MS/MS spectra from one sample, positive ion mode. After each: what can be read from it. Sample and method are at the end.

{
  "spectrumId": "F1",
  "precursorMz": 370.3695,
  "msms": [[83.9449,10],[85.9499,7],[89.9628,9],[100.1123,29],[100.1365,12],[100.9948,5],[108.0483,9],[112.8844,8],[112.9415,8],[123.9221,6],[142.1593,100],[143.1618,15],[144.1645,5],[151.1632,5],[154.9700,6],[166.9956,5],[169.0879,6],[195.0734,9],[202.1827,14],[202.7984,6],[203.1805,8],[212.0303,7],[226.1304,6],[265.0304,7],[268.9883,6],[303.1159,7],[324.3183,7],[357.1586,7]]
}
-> Ion formula probably C23H48NO2+. Estimated probability 0.58. RT = 359 s.
Assigned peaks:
  203.1805 = C15H23+
  142.1593 = C9H20N+
  100.1123 = C6H14N+

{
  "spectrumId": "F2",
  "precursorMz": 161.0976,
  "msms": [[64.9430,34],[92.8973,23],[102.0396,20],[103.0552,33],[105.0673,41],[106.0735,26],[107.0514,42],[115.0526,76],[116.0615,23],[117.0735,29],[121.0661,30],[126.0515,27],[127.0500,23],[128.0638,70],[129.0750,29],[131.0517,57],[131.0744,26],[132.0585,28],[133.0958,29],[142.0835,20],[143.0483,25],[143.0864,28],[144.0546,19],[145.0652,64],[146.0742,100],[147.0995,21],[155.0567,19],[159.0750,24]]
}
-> Ion formula probably C11H13O+. Some main peaks are unassigned, so the spectrum may be mixed. RT = 360 s

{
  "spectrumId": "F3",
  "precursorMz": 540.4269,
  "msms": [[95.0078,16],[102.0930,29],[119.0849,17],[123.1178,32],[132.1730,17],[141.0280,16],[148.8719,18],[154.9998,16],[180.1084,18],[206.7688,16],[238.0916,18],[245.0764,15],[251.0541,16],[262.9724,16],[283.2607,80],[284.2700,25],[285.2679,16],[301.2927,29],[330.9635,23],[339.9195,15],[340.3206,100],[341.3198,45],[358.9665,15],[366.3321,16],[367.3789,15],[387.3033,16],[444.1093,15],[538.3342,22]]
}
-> Ion formula probably C31H58NO6+. Some main peaks are unassigned, so the spectrum may be mixed. RT = 367 s

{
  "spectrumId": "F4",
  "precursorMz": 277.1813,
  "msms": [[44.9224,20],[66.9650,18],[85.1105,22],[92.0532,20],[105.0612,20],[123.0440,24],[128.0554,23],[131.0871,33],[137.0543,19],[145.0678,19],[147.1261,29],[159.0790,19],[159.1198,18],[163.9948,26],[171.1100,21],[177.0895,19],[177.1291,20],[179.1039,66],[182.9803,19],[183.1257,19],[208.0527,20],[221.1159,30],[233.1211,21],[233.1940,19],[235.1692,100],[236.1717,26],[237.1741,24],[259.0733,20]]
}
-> Ion formula probably C17H25O3+. A better scan would help confirm this. Some main peaks are unassigned, so the spectrum may be mixed. RT = 359 s

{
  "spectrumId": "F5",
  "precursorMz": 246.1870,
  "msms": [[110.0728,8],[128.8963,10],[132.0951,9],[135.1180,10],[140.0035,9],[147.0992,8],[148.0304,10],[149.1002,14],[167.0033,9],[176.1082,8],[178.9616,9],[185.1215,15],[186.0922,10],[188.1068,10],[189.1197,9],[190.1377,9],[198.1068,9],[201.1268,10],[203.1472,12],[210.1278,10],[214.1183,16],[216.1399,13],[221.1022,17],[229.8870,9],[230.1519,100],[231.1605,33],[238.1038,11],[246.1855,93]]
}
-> Ion formula probably C16H24NO+. Estimated probability 0.59. RT = 390 s.
Assigned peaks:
  246.1855 = precursor
  230.1519 = C15H20NO+ (loss of CH4)
  216.1399 = C14H18NO+ (loss of C2H6)
  201.1268 = C14H17O+ (loss of C2H7N)
  188.1068 = C12H14NO+ (loss of C4H10)
  176.1082 = C11H14NO+ (loss of C5H10)
  135.1180 = C10H15+

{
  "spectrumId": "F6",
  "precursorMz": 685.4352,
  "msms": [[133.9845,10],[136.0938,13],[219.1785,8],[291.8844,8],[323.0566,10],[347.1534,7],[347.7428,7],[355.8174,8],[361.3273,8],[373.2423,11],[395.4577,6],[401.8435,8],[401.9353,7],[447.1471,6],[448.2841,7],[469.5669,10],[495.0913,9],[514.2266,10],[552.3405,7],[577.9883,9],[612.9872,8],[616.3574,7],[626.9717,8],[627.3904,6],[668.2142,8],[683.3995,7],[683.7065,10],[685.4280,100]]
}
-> Ion formula probably C42H63NaO4P+. Another ion of the same compound would help confirm this. RT = 409 s

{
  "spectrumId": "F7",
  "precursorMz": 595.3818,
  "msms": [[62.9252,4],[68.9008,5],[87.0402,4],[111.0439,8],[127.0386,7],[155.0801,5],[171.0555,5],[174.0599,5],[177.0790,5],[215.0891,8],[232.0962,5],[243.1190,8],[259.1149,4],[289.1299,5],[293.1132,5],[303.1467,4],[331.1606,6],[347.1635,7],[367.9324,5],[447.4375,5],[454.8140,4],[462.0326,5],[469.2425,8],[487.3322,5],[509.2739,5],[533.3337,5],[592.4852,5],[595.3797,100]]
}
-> Ion formula probably C33H55O9+. A better scan would help confirm this. RT = 372 s

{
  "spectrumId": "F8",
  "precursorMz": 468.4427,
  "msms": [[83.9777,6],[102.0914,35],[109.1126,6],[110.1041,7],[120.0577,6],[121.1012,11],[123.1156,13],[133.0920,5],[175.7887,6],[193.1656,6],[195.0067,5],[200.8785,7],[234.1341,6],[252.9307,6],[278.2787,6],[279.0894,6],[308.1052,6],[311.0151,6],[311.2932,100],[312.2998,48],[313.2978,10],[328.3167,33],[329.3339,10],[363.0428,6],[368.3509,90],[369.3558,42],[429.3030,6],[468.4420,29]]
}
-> Tentatively CCCCCCCCCCCCCCCCCC(=O)OCCN1C(C)(C)CC(O)CC1(C)C or a related isomer (C29H57NO3, [M+H]+). Estimated probability 0.59. RT = 385 s.
Assigned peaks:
  468.4420 = precursor
  368.3509 = C23H46NO2+
  328.3167 = C20H42NO2+
  311.2932 = C20H39O2+
  123.1156 = C9H15+
  121.1012 = C9H13+
  102.0914 = C5H12NO+
Ranked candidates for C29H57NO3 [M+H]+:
  0.59 CCCCCCCCCCCCCCCCCC(=O)OCCN1C(C)(C)CC(O)CC1(C)C
  0.41 not listed

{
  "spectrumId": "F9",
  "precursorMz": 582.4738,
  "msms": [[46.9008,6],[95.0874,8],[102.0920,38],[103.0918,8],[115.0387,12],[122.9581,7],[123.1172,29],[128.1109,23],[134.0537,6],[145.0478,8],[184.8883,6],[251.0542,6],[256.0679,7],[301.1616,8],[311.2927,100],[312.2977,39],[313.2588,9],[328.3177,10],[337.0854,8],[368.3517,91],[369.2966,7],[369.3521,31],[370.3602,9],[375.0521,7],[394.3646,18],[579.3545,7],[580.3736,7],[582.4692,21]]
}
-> Ion formula probably C34H64NO6+. A better scan would help confirm this. Estimated probability 0.87. RT = 409 s.
Assigned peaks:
  582.4692 = precursor
  394.3646 = C25H48NO2+
  369.2966 = C22H41O4+
  368.3517 = C23H46NO2+
  328.3177 = C20H42NO2+
  311.2927 = C20H39O2+
  301.1616 = C15H25O6+
  145.0478 = C6H9O4+
  123.1172 = C9H15+
  115.0387 = C5H7O3+
  102.0920 = C5H12NO+

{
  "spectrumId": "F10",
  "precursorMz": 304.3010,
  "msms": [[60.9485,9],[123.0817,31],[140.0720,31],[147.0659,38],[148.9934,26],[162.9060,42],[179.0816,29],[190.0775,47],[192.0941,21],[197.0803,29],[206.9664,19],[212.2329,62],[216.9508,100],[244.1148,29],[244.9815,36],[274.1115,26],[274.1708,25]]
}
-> Ion formula probably C21H38N+. A better scan would help confirm this. Some main peaks are unassigned, so the spectrum may be mixed. RT = 404 s

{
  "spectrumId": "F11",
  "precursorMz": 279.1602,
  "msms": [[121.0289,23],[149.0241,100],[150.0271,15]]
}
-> Ion formula probably C16H23O4+. A better scan would help confirm this. Estimated probability 0.79. RT = 370 s.
Assigned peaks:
  149.0241 = C8H5O3+
  121.0289 = C7H5O2+
Ranked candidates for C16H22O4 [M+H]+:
  0.19 Dibutyl phthalate, CCCCOC(=O)c1ccccc1C(=O)OCCCC
  0.09 Octyl hydrogen phthalate, CCCCCCCCOC(=O)c1ccccc1C(=O)O
  0.03 Diisobutyl phthalate, CC(C)COC(=O)c1ccccc1C(=O)OCC(C)C
  0.69 not listed

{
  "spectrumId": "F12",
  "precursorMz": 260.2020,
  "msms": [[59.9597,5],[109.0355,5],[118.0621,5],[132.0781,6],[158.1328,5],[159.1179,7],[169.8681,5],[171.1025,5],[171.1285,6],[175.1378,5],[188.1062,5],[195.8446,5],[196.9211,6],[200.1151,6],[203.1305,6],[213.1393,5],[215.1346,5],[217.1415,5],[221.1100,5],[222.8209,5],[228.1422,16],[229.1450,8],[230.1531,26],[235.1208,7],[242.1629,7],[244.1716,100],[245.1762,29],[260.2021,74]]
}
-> C17H26NO+; most likely C17H25NO as [M+H]+. No structure assigned. Estimated probability 0.79. RT = 405 s.
Assigned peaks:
  260.2021 = precursor
  244.1716 = C16H22NO+ (loss of CH4)
  230.1531 = C15H20NO+ (loss of C2H6)
  188.1062 = C12H14NO+ (loss of C5H12)
  159.1179 = C12H15+

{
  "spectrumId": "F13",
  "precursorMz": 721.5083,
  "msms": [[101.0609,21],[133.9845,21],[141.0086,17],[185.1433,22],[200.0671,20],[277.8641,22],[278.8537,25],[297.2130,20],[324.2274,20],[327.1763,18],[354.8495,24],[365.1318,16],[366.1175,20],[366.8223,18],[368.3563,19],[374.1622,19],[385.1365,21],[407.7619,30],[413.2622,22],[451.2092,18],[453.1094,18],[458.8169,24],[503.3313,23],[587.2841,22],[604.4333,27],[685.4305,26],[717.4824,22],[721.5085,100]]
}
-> Ion formula probably C44H70N2O4P+. Another ion of the same compound would help confirm this. RT = 410 s

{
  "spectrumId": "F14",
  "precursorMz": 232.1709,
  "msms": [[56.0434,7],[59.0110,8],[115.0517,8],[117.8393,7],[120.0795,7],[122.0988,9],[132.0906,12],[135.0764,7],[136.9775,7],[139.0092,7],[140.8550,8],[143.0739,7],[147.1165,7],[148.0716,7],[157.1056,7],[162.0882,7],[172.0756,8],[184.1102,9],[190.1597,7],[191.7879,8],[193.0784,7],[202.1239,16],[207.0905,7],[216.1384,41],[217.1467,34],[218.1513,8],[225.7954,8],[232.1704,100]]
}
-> Ion formula probably C15H22NO+. RT = 381 s

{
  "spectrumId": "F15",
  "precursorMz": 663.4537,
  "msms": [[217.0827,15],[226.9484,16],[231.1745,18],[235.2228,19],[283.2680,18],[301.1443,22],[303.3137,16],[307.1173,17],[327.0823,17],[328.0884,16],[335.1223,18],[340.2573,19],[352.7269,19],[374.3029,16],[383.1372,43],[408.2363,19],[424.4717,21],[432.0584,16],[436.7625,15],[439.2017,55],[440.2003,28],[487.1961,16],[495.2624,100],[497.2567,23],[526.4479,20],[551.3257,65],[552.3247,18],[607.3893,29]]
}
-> Ion formula C42H64O4P+; adduct and structure open. RT = 411 s

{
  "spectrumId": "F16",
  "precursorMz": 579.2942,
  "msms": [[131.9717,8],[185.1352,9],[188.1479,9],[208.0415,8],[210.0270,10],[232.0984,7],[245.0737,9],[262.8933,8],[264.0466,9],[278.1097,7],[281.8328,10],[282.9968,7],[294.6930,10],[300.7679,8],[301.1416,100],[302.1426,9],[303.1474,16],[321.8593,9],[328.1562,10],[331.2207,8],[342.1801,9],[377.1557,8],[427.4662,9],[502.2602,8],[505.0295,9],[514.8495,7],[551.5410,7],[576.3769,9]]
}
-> Ion formula probably C32H44NaO8+. A better scan would help confirm this. Estimated probability 0.89. RT = 371 s.
Assigned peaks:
  331.2207 = C19H32NaO3+

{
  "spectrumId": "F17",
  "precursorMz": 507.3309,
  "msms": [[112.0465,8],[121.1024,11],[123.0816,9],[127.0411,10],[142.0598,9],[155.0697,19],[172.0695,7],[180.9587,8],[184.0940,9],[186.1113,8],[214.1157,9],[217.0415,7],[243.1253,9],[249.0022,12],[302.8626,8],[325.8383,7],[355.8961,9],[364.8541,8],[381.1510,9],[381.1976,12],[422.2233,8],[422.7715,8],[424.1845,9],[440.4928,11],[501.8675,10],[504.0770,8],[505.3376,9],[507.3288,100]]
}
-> Likely CCCCCCCC(=O)OC1CCC2(C)OC2C(O)C2=C(C)C(=O)OC2(OC)CC(C)=CCCC1C or a close isomer (C29H46O7, [M+H]+). RT = 375 s

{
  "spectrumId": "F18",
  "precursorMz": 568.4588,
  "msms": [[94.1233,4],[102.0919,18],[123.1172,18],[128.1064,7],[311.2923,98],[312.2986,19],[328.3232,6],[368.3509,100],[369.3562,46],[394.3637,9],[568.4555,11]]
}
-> C33H62NO6+; most likely C33H61NO6 as [M+H]+. No structure assigned. Estimated probability 0.82. RT = 389 s.
Assigned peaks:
  568.4555 = precursor
  394.3637 = C25H48NO2+
  368.3509 = C23H46NO2+
  328.3232 = C20H42NO2+
  311.2923 = C20H39O2+
  128.1064 = C7H14NO+
  123.1172 = C9H15+
  102.0919 = C5H12NO+
Ranked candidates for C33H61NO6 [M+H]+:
  0.21 CCCCCCCCCCCCCCCCCC(=O)OCCN1C(C)(C)CC(OC(=O)CCC(=O)O)CC1(C)C (in silico)
  0.79 not listed

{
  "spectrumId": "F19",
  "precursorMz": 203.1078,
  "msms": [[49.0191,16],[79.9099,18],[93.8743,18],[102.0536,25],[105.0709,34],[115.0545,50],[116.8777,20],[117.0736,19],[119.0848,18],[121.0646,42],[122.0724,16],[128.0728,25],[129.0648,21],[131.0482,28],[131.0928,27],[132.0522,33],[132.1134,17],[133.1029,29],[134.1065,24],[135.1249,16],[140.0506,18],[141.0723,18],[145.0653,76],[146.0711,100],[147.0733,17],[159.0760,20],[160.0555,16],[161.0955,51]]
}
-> Ion formula probably C13H15O2+. Some main peaks are unassigned, so the spectrum may be mixed. RT = 359 s

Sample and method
Instrument: maXis
Study design: A library of known pharmacologically active compounds was pooled by plate row and analysed by LC-MS/MS to build reference spectra for a spectral library. Each run holds a pool of compounds from one library stock plate, with no biological comparison.
Preparation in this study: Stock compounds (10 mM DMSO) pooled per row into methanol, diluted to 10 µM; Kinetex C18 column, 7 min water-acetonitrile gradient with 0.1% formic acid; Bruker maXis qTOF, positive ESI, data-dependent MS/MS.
Extract: methanol
Dose: 10 µM
Run type: standard
Dataset: NIH Pharmacologically Active Library
